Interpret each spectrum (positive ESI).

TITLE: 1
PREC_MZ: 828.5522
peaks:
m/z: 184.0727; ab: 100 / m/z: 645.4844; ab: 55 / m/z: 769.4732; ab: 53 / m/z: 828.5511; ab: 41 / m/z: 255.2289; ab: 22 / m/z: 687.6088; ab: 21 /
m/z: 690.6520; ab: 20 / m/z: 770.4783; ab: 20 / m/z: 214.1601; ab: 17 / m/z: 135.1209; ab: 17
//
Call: Ion formula probably C46H80NNaO8P+. Retention time: 12.9 min.

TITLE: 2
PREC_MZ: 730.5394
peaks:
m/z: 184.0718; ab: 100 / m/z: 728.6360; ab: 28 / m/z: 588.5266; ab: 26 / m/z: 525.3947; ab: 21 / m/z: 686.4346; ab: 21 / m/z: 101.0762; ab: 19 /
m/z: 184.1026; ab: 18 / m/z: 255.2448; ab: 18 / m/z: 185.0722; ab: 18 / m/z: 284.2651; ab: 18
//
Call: The ion is C40H77NO8P+. A better scan would help confirm this. Retention time: 12.9 min.

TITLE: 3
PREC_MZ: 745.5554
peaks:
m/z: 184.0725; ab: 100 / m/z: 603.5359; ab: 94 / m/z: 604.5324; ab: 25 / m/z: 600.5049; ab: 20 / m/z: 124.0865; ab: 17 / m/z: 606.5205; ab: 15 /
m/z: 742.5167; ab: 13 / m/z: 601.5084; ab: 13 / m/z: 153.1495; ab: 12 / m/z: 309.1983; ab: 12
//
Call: Small ions: 124.0865 C6H10N3+. Retention time: 12.7 min.

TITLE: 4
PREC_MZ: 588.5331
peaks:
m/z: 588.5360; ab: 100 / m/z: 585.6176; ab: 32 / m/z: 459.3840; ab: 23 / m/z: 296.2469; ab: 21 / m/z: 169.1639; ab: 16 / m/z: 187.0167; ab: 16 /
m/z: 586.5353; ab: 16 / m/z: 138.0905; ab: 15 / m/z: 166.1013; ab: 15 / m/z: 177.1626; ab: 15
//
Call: The ion is C36H71NNaO3+. This ion alone may not settle the call. Retention time: 12.5 min.

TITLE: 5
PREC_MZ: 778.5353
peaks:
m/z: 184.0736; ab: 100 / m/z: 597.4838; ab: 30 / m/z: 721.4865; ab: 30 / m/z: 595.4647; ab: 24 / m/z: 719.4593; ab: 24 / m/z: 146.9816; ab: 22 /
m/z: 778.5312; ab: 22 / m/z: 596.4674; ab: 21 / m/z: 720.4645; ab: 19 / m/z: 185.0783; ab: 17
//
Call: Likely formula C44H76NO8P ([M+H]+, ion C44H77NO8P+). Confidence 0.74. Retention time: 12.4 min.

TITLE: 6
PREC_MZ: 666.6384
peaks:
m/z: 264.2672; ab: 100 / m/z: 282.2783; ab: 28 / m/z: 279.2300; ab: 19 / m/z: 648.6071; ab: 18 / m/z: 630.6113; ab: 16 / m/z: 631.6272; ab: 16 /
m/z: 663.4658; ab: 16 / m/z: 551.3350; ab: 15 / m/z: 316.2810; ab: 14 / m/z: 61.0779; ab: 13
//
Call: Ion formula probably C42H84NO4+. Retention time: 12.7 min.

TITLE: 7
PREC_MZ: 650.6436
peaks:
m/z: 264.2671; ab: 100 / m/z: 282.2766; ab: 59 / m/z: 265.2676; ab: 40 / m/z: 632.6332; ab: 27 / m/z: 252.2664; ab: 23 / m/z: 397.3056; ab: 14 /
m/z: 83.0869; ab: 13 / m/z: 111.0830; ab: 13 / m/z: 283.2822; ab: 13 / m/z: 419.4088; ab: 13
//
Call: Ion formula probably C42H84NO3+. Retention time: 13.1 min.

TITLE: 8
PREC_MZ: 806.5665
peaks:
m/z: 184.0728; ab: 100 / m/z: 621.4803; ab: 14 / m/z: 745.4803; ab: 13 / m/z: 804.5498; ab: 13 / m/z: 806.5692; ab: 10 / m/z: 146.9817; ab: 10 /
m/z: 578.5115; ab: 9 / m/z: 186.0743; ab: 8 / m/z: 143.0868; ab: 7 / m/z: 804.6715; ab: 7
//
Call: Probably PC 38:6, C46H80NO8P, as [M+H]+. Confidence 0.74. Retention time: 12.7 min.

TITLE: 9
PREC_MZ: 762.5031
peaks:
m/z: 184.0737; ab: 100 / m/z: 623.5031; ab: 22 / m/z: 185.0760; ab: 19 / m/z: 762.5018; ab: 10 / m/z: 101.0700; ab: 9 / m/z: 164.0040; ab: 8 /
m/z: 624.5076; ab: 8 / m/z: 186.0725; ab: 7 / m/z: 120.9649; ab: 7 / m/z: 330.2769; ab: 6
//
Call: Ion formula probably C41H74NNaO8P+. Confidence 0.57. Retention time: 12.7 min.

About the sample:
Species: Homo sapiens sputum microbiota with fermented food microbes
Acquired on: maXis
Material: cystic fibrosis sputum
Treatment: co-culture with fermented food FF12
Dataset: CF Sputum vs. Food
Repository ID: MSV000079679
